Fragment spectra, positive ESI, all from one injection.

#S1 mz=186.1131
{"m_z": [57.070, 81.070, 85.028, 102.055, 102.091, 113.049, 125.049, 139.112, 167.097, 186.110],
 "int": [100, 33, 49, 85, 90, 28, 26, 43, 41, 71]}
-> C9H16NO3+; most likely C9H15NO3 as [M+H]+. No structure assigned. Elutes at 260 s.
Peak assignments: 57.070 C4H9+ (loss of C5H7NO3) | 81.070 C6H9+ (loss of C3H7NO3) | 85.028 C4H5O2+ (loss of C5H11NO) | 102.055 C4H8NO2+ (loss of C5H8O) | 102.091 C5H12NO+ (loss of C4H4O2) | 186.110 C9H16NO3+ (precursor)

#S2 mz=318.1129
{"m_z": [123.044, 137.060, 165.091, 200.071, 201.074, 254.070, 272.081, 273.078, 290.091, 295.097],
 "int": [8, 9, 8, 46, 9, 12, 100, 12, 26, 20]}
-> By mass alone: 137.060 C8H9O2+, 123.044 C7H7O2+. Elutes at 258 s.

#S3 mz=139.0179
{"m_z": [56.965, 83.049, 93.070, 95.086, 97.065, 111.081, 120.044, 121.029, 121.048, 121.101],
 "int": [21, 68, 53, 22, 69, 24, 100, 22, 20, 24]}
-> Reads as calcium adduct ion (CaC4H7N2O+). This scan alone may not settle the call. Elutes at 256 s.

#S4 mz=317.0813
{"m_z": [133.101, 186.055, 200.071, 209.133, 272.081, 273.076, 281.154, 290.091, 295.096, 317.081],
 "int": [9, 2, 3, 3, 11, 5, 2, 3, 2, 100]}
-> Ion formula probably C20H13O4+. This ion alone may not settle the call. Elutes at 261 s.

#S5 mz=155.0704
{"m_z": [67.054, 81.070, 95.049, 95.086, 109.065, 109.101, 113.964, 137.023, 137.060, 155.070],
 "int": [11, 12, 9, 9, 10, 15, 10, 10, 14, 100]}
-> Ion formula C8H11O3+; adduct and structure open. Elutes at 261 s.
Peak assignments: 67.054 C5H7+ (loss of C3H4O3) | 81.070 C6H9+ (loss of C2H2O3) | 95.049 C6H7O+ (loss of C2H4O2) | 109.065 C7H9O+ (loss of CH2O2) | 137.060 C8H9O2+ (loss of H2O) | 155.070 C8H11O3+ (precursor)

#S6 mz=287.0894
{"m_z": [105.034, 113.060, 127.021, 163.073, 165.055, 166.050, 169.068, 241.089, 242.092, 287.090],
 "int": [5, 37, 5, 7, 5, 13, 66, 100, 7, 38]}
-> Ion formula probably C14H16NaO5+. This scan alone may not settle the call. Much of the strong signal is not assigned to this ion. Elutes at 260 s.

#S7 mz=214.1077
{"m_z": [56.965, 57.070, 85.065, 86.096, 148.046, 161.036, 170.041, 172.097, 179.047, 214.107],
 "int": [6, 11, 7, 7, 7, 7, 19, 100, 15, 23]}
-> C10H16NO4+; most likely C10H15NO4 as [M+H]+. No structure assigned. Elutes at 258 s.
Peak assignments: 57.070 C4H9+ (loss of C6H7NO4) | 85.065 C5H9O+ (loss of C5H7NO3) | 86.096 C5H12N+ (loss of C5H4O4) | 172.097 C8H14NO3+ (loss of C2H2O) | 214.107 C10H16NO4+ (precursor)

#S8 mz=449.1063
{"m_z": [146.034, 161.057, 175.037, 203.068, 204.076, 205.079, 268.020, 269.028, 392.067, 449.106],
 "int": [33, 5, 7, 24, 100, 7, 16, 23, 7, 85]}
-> C20H26NaO6S2+; most likely C20H26O6S2 as [M+Na]+. No structure assigned. Elutes at 256 s.
Peak assignments: 146.034 C7H7NaO2+• | 161.057 C8H10NaO2+ | 175.037 C8H8NaO3+ | 203.068 C10H12NaO3+ | 204.076 C10H13NaO3+• | 268.020 C10H13NaO3S2+• | 269.028 C10H14NaO3S2+ (loss of C10H12O3) | 449.106 C20H26NaO6S2+ (precursor)

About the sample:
Organism or sample type: Alternaria
Mass spectrometer: Q Exactive
Method: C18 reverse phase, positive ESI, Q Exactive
Time: 3 weeks
Extract: ethyl acetate
Material: fungal culture extract
Project: Chemical and Genetic Fungal Diversity
